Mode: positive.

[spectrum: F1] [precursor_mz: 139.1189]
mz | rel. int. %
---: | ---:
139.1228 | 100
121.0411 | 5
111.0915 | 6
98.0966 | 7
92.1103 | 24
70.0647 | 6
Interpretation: No confident match or formula. The spectrum may be mixed. RT 11.2 min. CE 50.

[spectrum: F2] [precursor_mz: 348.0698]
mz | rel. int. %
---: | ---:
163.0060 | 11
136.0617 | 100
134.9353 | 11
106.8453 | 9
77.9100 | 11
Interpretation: Ion C10H15N5O7P+, likely [M+H]+ of C10H14N5O7P; structure open. RT 11.2 min. CE 50.
Structure candidates for C10H14N5O7P [M+H]+, most likely first: 2'-Adenylic acid, Nc1ncnc2c1ncn2C1OC(CO)C(O)C1OP(=O)(O)O (30%); other (70%)
Peak formulas, by exact mass: 136.0617 C5H6N5+

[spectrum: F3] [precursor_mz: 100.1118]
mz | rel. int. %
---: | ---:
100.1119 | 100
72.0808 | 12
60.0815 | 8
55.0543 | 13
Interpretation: Ion C6H14N+, likely [M+H]+ of C6H13N; structure open. RT 11.2 min. CE 50.
Structure candidates for C6H13N [M+H]+, most likely first: 2-methylpentan-3-imine, CCC(=N)C(C)C (15%); N-ethylbut-3-en-2-amine, C=CC(C)NCC (7%); Hexamethyleneimine, C1CCCNCC1 (3%); other (75%)
Peak formulas, by exact mass: 100.1119 precursor; 72.0808 C4H10N+ (C2H4 lost); 60.0815 C3H10N+ (C3H4 lost); 55.0543 C4H7+ (C2H7N lost)

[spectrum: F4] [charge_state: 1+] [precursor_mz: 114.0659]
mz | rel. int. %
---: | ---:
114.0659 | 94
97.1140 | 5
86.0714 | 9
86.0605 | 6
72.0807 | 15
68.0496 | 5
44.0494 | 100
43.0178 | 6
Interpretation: [M+H]+ of C4H7N3O, probably Creatinine, CN1CC(=O)NC1=N. RT 11.2 min. CE 50.
Structure candidates for C4H7N3O [M+H]+, most likely first: Creatinine, CN1CC(=O)NC1=N (87%); other (13%)
Peak formulas, by exact mass: 114.0659 precursor; 86.0714 C3H8N3+ (CO lost); 44.0494 C2H6N+ (C2H2N2O lost); 43.0178 C2H3O+ (C2H5N3 lost)

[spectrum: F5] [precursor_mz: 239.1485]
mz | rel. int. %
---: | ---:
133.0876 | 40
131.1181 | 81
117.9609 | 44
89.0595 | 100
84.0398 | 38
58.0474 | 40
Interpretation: [M+H]+ of C10H22O6; best candidate, uncertain: pentaethylene glycol, OCCOCCOCCOCCOCCO. RT 11.2 min. CE 50.

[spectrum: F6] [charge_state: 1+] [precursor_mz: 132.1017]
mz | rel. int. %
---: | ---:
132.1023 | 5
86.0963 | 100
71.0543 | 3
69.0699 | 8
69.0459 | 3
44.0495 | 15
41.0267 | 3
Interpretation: [M+H]+ of C6H13NO2; probably Leucine, CC(C)CC(N)C(=O)O or a near isomer. RT 11.2 min. CE 50.
Structure candidates for C6H13NO2 [M+H]+, most likely first: Leucine, CC(C)CC(N)C(=O)O (82%); other (18%)
Peak formulas, by exact mass: 132.1023 precursor; 86.0963 C5H12N+ (CH2O2 lost); 69.0699 C5H9+ (CH5NO2 lost); 44.0495 C2H6N+ (C4H8O2 lost)

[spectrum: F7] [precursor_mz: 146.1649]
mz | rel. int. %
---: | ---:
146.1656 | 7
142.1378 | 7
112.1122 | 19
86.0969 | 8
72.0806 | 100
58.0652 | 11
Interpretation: [M+H]+ of C7H19N3; probably spermidine, NCCCCNCCCN or a near isomer. RT 11.2 min. CE 50.
Structure candidates for C7H19N3 [M+H]+, most likely first: spermidine, NCCCCNCCCN (48%); other (52%)
Peak formulas, by exact mass: 146.1656 precursor; 86.0969 C5H12N+ (C2H8N2 lost); 72.0806 C4H10N+ (C3H10N2 lost); 58.0652 C3H8N+ (C4H12N2 lost)

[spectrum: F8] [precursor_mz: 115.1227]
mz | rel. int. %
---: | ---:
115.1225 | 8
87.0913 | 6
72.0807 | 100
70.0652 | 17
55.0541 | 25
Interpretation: Ion C6H15N2+, likely [M+H]+ of C6H14N2; structure open. RT 11.2 min. CE 50.
Structure candidates for C6H14N2 [M+H]+, most likely first: 2,4,5-trimethylimidazolidine, CC1NC(C)C(C)N1 (5%); 2-methyl-1,3-diazepane, CC1NCCCCN1 (4%); N'-ethenylbutane-1,4-diamine, C=CNCCCCN (4%); 2-(aziridin-1-yl)-2-methylpropan-1-amine, CC(C)(CN)N1CC1 (3%); other (84%)
Peak formulas, by exact mass: 115.1225 precursor; 87.0913 C4H11N2+ (C2H4 lost); 72.0807 C4H10N+ (C2H5N lost); 70.0652 C4H8N+ (C2H7N lost); 55.0541 C4H7+ (C2H8N2 lost)

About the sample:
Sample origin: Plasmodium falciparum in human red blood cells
Acquired on: Thermo Orbitrap Exploris 240
Material: red blood cells
Dose: 41 µM
Health: infected
Time: 8 h
Strain: PfD7-GFP
Sample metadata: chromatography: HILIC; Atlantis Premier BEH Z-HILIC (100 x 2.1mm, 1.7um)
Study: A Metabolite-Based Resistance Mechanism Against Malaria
